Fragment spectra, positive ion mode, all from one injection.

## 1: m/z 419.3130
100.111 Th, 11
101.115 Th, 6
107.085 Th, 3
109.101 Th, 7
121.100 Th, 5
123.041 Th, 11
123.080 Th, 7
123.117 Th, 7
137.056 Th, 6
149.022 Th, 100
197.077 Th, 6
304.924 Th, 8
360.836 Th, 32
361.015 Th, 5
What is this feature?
Tentatively Diisononyl phthalate, CC(C)CCCCCCOC(=O)c1ccccc1C(=O)OCCCCCCC(C)C or a related isomer (C26H42O4, [M+H]+). (p = 0.55). Observed at 82.3 min.
Candidates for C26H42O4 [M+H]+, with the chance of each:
  Diisononyl phthalate, CC(C)CCCCCCOC(=O)c1ccccc1C(=O)OCCCCCCC(C)C: 0.50
  not listed: 0.50
Peaks:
  149.022: C8H5O3+
  123.117: C9H15+
  123.080: C8H11O+
  121.100: C9H13+
  109.101: C8H13+

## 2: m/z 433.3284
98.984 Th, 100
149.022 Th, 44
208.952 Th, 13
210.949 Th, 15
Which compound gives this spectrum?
Best ion formula, uncertain: C27H45O4+. Another ion of the same compound would help confirm this. Much of the strong signal is not assigned to this ion. Observed at 80.6 min.

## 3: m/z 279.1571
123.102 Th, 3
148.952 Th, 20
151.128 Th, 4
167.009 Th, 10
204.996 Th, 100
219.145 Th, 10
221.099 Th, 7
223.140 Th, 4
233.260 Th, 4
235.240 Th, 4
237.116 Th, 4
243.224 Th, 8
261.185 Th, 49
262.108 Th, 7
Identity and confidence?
Composition C16H23O4+; not identified further. A better scan would help confirm this. Much of the strong signal is not assigned to this ion. Observed at 81.5 min.

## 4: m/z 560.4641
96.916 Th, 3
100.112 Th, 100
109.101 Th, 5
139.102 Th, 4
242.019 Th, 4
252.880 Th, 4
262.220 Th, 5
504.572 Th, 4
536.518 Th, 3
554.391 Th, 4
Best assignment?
Best ion formula, uncertain: C35H62NO4+. (p = 0.81). Observed at 81.8 min.
Peaks:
  109.101: C8H13+
  100.112: C6H14N+

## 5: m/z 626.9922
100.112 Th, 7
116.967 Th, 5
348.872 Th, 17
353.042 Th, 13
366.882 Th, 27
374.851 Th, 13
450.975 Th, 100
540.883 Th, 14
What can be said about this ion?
Likely inorganic or metal-containing ion. (p = 0.80). Observed at 81.0 min.

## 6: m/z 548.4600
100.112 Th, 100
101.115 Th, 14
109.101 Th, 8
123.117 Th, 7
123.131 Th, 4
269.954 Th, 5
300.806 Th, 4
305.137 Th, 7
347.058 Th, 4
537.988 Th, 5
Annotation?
Low-mass fragments fit 123.117 C9H15+, 109.101 C8H13+, 100.112 C6H14N+. Observed at 82.6 min.

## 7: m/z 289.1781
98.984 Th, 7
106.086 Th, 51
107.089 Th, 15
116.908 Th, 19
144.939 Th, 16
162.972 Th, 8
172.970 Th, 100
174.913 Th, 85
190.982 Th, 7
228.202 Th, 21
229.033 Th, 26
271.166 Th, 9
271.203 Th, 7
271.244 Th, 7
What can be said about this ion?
Composition C18H25O3+; not identified further. A better scan would help confirm this. Much of the strong signal is not assigned to this ion. Observed at 82.2 min.

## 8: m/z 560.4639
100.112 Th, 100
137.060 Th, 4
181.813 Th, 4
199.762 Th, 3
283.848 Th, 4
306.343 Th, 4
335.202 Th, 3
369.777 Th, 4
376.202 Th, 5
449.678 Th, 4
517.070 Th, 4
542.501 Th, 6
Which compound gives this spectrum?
Best ion formula, uncertain: C35H62NO4+. (p = 0.74). Observed at 80.7 min.
Peaks:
  137.060: C8H9O2+
  100.112: C6H14N+

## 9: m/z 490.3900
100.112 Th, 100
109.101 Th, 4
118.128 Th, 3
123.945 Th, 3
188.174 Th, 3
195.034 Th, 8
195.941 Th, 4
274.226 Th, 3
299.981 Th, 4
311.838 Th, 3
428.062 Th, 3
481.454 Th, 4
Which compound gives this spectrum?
Low-mass fragments fit 100.112 C6H14N+. Candidate ion formulas, none certain: C27H56NO4S+, score 0.09. Observed at 82.4 min.

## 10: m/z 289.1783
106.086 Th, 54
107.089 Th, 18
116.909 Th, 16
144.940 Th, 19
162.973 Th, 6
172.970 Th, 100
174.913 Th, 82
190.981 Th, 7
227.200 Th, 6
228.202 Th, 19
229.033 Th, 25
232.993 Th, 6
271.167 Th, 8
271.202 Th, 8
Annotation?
Best ion formula, uncertain: C18H25O3+. This spectrum alone may not be enough to confirm it. Much of the strong signal is not assigned to this ion. Observed at 81.1 min.

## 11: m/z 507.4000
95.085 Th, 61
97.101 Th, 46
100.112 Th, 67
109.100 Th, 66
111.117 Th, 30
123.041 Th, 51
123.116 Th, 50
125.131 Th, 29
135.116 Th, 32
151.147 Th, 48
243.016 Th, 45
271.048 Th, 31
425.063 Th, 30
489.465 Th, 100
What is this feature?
Low-mass fragments fit 151.147 C11H19+, 135.116 C10H15+, 125.131 C9H17+, 123.116 C9H15+, 111.117 C8H15+, 109.100 C8H13+, 100.112 C6H14N+, 97.101 C7H13+, 95.085 C7H11+. Observed at 80.8 min.

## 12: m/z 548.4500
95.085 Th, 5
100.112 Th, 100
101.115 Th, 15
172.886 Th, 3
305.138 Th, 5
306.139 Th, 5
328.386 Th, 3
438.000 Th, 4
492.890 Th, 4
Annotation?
Low-mass fragments fit 100.112 C6H14N+. Candidate ion formulas, none certain: C30H62NO7+, score 0.12. Observed at 81.5 min.

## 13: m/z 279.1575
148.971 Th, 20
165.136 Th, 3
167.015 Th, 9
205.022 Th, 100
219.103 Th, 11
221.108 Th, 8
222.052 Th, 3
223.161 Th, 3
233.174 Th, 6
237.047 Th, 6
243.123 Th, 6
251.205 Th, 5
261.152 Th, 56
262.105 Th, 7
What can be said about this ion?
Composition C16H23O4+; not identified further. A better scan would help confirm this. Much of the strong signal is not assigned to this ion. Observed at 82.5 min.

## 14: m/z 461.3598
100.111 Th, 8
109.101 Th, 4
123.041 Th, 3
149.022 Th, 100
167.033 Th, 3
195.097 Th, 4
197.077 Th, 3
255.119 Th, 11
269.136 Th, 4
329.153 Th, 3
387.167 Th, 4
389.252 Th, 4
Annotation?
Low-mass fragments fit 100.111 C6H14N+. Candidate ion formulas, none certain: C29H49O4+, score 0.17. Observed at 82.2 min.

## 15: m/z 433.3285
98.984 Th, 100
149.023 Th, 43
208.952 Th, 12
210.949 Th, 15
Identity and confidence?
Best ion formula, uncertain: C27H45O4+. Much of the strong signal is not assigned to this ion. Observed at 81.6 min.

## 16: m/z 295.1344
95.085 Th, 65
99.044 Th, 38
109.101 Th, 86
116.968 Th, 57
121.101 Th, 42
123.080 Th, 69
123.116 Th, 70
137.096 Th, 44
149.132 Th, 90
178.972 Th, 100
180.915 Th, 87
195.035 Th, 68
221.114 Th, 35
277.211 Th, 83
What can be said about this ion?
Low-mass fragments fit 149.132 C11H17+, 137.096 C9H13O+, 123.116 C9H15+, 121.101 C9H13+, 109.101 C8H13+, 99.044 C5H7O2+, 95.085 C7H11+. Observed at 80.6 min.

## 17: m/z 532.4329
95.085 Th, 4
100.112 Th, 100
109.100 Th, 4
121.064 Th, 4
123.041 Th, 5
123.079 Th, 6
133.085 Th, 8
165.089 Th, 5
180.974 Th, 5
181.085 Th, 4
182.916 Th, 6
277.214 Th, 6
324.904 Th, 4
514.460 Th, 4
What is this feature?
Best ion formula, uncertain: C33H58NO4+. (p = 0.56). Observed at 82.0 min.
Candidates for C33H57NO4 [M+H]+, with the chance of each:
  CCCCCCCCCCCCCC(CCN1CCC(C)CC1)C(=O)Cc1c(OC)cc(OC)cc1OC: 0.17
  not listed: 0.83
Peaks:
  277.214: C18H29O2+
  181.085: C10H13O3+
  165.089: C10H13O2+
  123.079: C8H11O+
  121.064: C8H9O+
  109.100: C8H13+
  100.112: C6H14N+
  95.085: C7H11+

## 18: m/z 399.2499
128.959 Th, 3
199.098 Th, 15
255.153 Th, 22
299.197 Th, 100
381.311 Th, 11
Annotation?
Likely Tri(butoxyethyl)phosphate, CCCCOCCOP(=O)(OCCOCCCC)OCCOCCCC (C18H39O7P, [M+H]+). A better scan would help confirm this. (p = 0.71). Observed at 80.5 min.
Candidates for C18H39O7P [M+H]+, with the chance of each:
  Tri(butoxyethyl)phosphate, CCCCOCCOP(=O)(OCCOCCCC)OCCOCCCC: 0.71
  not listed: 0.29
Peaks:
  299.197: C13H32O5P+

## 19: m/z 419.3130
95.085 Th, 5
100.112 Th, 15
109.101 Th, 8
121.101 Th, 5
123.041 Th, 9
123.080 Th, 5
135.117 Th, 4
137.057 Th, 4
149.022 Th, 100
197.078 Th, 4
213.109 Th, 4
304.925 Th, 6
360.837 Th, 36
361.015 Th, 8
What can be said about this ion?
Tentatively Diisononyl phthalate, CC(C)CCCCCCOC(=O)c1ccccc1C(=O)OCCCCCCC(C)C or a related isomer (C26H42O4, [M+H]+). (p = 0.55). Observed at 81.2 min.
Candidates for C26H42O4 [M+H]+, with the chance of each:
  Diisononyl phthalate, CC(C)CCCCCCOC(=O)c1ccccc1C(=O)OCCCCCCC(C)C: 0.50
  not listed: 0.50
Peaks:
  149.022: C8H5O3+
  135.117: C10H15+
  123.080: C8H11O+
  121.101: C9H13+
  109.101: C8H13+
  95.085: C7H11+

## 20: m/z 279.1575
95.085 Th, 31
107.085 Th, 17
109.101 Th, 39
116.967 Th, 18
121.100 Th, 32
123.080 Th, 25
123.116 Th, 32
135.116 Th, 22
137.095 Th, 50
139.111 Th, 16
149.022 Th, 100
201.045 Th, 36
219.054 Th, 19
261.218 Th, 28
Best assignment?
C16H23O4+; most likely C16H22O4 as [M+H]+. No structure assigned. Class: Benzene and substituted derivatives. (p = 0.84). Observed at 80.5 min.
Candidates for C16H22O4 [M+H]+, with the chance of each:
  Dibutyl phthalate, CCCCOC(=O)c1ccccc1C(=O)OCCCC: 0.30
  Diisobutyl phthalate, CC(C)COC(=O)c1ccccc1C(=O)OCC(C)C: 0.10
  MEHP, CCCCC(CC)COC(=O)c1ccccc1C(=O)O: 0.08
  Octyl hydrogen phthalate, CCCCCCCCOC(=O)c1ccccc1C(=O)O: 0.04
  not listed: 0.48
Peaks:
  149.022: C8H5O3+
  139.111: C9H15O+
  137.095: C9H13O+
  135.116: C10H15+
  123.116: C9H15+
  123.080: C8H11O+
  121.100: C9H13+
  109.101: C8H13+
  107.085: C8H11+
  95.085: C7H11+

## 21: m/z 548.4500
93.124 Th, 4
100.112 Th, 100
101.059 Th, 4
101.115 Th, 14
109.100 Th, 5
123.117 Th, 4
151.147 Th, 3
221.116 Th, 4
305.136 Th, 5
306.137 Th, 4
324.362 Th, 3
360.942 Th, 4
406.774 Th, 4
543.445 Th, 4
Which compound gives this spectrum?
Low-mass fragments fit 109.100 C8H13+, 100.112 C6H14N+. Candidate ion formulas, none certain: C30H62NO7+, score 0.37. Observed at 80.4 min.

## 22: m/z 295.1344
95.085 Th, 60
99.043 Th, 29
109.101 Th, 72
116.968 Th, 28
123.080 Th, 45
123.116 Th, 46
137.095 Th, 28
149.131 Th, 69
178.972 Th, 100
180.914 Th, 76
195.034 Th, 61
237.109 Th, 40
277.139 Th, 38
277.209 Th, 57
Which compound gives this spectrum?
Low-mass fragments fit 149.131 C11H17+, 123.116 C9H15+, 123.080 C8H11O+, 109.101 C8H13+, 99.043 C5H7O2+, 95.085 C7H11+. Observed at 81.6 min.

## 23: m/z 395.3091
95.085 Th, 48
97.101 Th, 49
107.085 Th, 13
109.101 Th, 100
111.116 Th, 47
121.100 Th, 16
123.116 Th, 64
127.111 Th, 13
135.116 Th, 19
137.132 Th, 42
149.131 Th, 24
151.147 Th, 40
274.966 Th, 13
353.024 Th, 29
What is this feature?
Low-mass fragments fit 151.147 C11H19+, 149.131 C11H17+, 137.132 C10H17+, 135.116 C10H15+, 127.111 C8H15O+, 123.116 C9H15+, 121.100 C9H13+, 111.116 C8H15+, 109.101 C8H13+, 107.085 C8H11+, 97.101 C7H13+, 95.085 C7H11+. Candidate ion formulas, none certain: C19H43N2O6+, score 0.08. Observed at 80.9 min.

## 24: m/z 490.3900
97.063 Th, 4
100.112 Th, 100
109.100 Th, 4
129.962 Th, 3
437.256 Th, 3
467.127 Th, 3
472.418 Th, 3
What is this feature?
Low-mass fragments fit 100.112 C6H14N+. Candidate ion formulas, none certain: C27H56NO4S+, score 0.12. Observed at 80.4 min.

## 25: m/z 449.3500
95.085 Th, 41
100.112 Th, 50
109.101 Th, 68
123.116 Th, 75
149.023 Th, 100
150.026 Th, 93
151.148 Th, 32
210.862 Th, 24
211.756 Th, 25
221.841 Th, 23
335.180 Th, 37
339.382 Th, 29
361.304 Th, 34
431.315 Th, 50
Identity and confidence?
Low-mass fragments fit 123.116 C9H15+, 109.101 C8H13+, 100.112 C6H14N+, 95.085 C7H11+. Observed at 82.3 min.

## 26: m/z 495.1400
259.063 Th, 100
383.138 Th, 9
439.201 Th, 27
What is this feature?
Candidate ion formulas, none certain: C22H27N2O9S+, score 0.14. Observed at 82.0 min.

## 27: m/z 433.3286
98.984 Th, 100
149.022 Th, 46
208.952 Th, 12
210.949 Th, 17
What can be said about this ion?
Best ion formula, uncertain: C27H45O4+. Much of the strong signal is not assigned to this ion. Observed at 82.6 min.

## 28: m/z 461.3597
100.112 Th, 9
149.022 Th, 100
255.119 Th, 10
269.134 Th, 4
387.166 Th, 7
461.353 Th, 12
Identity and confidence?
Best ion formula, uncertain: C29H49O4+. A better scan would help confirm this. (p = 0.78). Observed at 81.2 min.
Peaks:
  149.022: C8H5O3+

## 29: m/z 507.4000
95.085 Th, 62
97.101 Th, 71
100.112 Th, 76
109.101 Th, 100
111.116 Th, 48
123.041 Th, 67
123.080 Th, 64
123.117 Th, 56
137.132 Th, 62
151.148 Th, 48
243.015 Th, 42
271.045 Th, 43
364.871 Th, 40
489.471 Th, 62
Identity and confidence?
Best ion formula, uncertain: C31H55O5+. Observed at 81.9 min.

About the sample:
Organism or sample type: Mus musculus
Acquired on: LTQ Orbitrap Velos
Sample metadata: time: 1 days; method: lipidomics LC-MS/MS positive mode, LTQ Orbitrap Velos; material: lung
Study: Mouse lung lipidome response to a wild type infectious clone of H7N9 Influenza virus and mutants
Tags: omics, lipidomics, H7N9
MassIVE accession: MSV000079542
